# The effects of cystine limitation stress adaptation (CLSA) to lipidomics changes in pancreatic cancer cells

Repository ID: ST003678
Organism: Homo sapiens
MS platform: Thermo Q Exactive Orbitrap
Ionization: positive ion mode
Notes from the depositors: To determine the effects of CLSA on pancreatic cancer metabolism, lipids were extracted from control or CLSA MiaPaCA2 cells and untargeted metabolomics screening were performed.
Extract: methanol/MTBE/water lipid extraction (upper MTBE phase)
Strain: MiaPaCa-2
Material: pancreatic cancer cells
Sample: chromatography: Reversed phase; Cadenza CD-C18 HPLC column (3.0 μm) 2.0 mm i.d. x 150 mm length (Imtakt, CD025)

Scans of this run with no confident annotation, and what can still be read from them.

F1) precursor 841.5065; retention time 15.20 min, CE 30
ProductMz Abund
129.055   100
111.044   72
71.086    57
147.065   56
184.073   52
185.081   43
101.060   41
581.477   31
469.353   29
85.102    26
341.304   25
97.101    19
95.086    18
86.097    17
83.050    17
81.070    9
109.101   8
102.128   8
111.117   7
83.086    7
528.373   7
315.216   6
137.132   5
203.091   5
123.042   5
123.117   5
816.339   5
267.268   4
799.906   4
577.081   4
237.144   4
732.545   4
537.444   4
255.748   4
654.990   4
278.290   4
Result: Fragments with one fitting formula: 137.132 C10H17+, 129.055 C6H9O3+, 111.117 C8H15+, 111.044 C6H7O2+, 109.101 C8H13+, 102.128 C6H16N+, 101.060 C5H9O2+, 97.101 C7H13+, 95.086 C7H11+, 86.097 C5H12N+, 85.102 C6H13+, 83.086 C6H11+, 83.050 C5H7O+, 81.070 C6H9+, 71.086 C5H11+.

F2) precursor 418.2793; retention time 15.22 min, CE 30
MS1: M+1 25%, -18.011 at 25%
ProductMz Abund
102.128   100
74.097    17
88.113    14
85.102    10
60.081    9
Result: Ranked ion formulas (unconfirmed): C21H40NO7+ (score 0.85, explains 100%). Under C21H40NO7+: main product ions: 102.128 C6H16N+, 88.113 C5H14N+, 85.102 C6H13+, 74.097 C4H12N+, 60.081 C3H10N+.

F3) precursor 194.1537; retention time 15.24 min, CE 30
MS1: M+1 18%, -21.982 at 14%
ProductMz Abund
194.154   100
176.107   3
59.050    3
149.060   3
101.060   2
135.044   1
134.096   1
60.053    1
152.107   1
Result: Tentative composition C12H20NO+.

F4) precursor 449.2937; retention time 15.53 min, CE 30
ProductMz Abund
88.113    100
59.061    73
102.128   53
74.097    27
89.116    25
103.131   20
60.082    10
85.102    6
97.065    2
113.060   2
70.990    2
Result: Fragments with one fitting formula: 102.128 C6H16N+, 88.113 C5H14N+, 85.102 C6H13+, 74.097 C4H12N+, 60.082 C3H10N+, 59.061 C2H7N2+.

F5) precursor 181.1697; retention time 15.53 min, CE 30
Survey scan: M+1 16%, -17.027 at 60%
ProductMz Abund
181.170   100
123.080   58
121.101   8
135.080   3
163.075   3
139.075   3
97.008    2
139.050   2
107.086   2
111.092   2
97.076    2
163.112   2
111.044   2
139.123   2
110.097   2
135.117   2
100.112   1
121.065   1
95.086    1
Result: Fragments with one fitting formula: 121.101 C9H13+.

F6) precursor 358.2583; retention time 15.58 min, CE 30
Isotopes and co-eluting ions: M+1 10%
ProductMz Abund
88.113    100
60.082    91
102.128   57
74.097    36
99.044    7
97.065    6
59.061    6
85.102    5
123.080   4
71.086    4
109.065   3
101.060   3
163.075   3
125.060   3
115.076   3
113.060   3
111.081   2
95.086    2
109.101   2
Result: Tentative composition C19H36NO5+.
Peaks: 123.080 C8H11O+; 102.128 C6H16N+; 99.044 C5H7O2+; 97.065 C6H9O+; 88.113 C5H14N+; 85.102 C6H13+; 74.097 C4H12N+; 60.082 C3H10N+

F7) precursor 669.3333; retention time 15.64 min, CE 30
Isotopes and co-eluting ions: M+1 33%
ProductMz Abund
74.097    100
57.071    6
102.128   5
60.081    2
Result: Fragments with one fitting formula: 74.097 C4H12N+, 57.071 C4H9+.

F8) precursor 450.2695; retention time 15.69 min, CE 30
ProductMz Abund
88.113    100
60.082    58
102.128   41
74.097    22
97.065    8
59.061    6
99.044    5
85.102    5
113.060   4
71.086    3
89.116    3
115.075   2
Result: Ranked ion formulas (unconfirmed): C21H40NO9+ (score 0.88, explains 90%). Under C21H40NO9+: main product ions: 99.044 C5H7O2+, 97.065 C6H9O+, 85.102 C6H13+. The spectrum may be mixed.

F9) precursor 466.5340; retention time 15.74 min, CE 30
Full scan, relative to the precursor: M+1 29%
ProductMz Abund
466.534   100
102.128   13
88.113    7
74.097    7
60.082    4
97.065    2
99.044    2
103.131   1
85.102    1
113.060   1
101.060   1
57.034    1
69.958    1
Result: Tentative composition C32H68N+.
Peaks: 466.534 C32H68N+ (precursor); 102.128 C6H16N+; 88.113 C5H14N+; 85.102 C6H13+; 74.097 C4H12N+; 60.082 C3H10N+

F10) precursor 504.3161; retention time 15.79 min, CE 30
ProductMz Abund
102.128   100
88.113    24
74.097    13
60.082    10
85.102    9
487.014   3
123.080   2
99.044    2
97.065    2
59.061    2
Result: Ranked ion formulas (unconfirmed): C25H46NO9+ (score 0.83, explains 87%). Fragments with one fitting formula: 102.128 C6H16N+, 88.113 C5H14N+, 85.102 C6H13+, 74.097 C4H12N+, 60.082 C3H10N+. The spectrum may be mixed.

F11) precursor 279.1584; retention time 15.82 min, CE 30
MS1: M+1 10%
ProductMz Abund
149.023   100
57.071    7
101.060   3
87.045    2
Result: C16H23O4+; most likely C16H22O4 as [M+H]+. No structure assigned.
Peaks: 149.023 C8H5O3+ loss of C8H18O; 57.071 C4H9+
Ranked candidates for C16H22O4 [M+H]+: Dibutyl phthalate, CCCCOC(=O)c1ccccc1C(=O)OCCCC (0.30); Diisobutyl phthalate, CC(C)COC(=O)c1ccccc1C(=O)OCC(C)C (0.07); none of these (0.63)

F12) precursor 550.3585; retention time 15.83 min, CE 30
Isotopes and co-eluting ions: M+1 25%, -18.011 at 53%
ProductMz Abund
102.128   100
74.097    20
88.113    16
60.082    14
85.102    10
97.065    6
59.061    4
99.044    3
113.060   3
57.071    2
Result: Ranked ion formulas (unconfirmed): C27H52NO10+ (score 0.87, explains 92%). Under C27H52NO10+: fragments: 97.065 C6H9O+, 85.102 C6H13+.

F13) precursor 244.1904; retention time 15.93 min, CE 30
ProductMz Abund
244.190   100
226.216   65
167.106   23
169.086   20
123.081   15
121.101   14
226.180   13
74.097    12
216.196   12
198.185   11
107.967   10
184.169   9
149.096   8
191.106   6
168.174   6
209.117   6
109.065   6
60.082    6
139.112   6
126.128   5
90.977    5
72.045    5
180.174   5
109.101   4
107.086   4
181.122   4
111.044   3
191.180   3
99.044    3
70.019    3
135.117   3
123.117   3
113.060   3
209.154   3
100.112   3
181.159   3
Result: Tentative composition C13H26NO3+. The spectrum may be mixed.
Peaks: 244.190 C13H26NO3+ (precursor); 226.180 C13H24NO2+ loss of H2O; 216.196 C12H26NO2+ loss of CO; 209.154 C13H21O2+ loss of H2O + NH3; 198.185 C12H24NO+ loss of CH2O2; 184.169 C11H22NO+ loss of C2H4O2; 181.159 C12H21O+ loss of CH5NO2; 181.122 C11H17O2+ loss of C2H9NO; 180.174 C12H22N+ loss of CH2O2 + H2O; 168.174 C11H22N+ loss of C2H4O3; 167.106 C10H15O2+ loss of C3H11NO; 149.096 C10H13O+ loss of C3H13NO2; 139.112 C9H15O+ loss of C4H11NO2; 135.117 C10H15+ loss of C3H11NO3; 126.128 C8H16N+ loss of C5H10O3; 123.117 C9H15+ loss of C4H11NO3; 123.081 C8H11O+ loss of C5H15NO2; 121.101 C9H13+ loss of C4H13NO3; 113.060 C6H9O2+ loss of C7H17NO; 111.044 C6H7O2+ loss of C7H19NO; 109.101 C8H13+ loss of C5H13NO3; 109.065 C7H9O+ loss of C6H17NO2; 107.086 C8H11+ loss of C5H15NO3; 100.112 C6H14N+ loss of C7H12O3; 99.044 C5H7O2+ loss of C8H19NO; 74.097 C4H12N+ loss of C9H14O3; 72.045 C3H6NO+ loss of C10H20O2; 60.082 C3H10N+ loss of C10H16O3

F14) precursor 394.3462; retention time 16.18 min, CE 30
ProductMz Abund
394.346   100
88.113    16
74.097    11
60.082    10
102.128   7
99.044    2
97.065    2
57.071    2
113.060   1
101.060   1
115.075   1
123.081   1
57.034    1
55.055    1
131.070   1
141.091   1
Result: Ranked ion formulas (unconfirmed): C28H44N+ (score 0.79, explains 61%). Under C28H44N+: main product ions: 102.128 C6H16N+, 88.113 C5H14N+, 74.097 C4H12N+, 60.082 C3H10N+, 57.071 C4H9+. The spectrum may be mixed.

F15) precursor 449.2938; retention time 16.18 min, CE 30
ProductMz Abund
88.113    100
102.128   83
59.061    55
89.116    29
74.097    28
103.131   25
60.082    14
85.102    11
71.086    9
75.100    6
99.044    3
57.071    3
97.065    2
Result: Fragments with one fitting formula: 102.128 C6H16N+, 88.113 C5H14N+, 85.102 C6H13+, 74.097 C4H12N+, 71.086 C5H11+, 60.082 C3H10N+, 59.061 C2H7N2+.
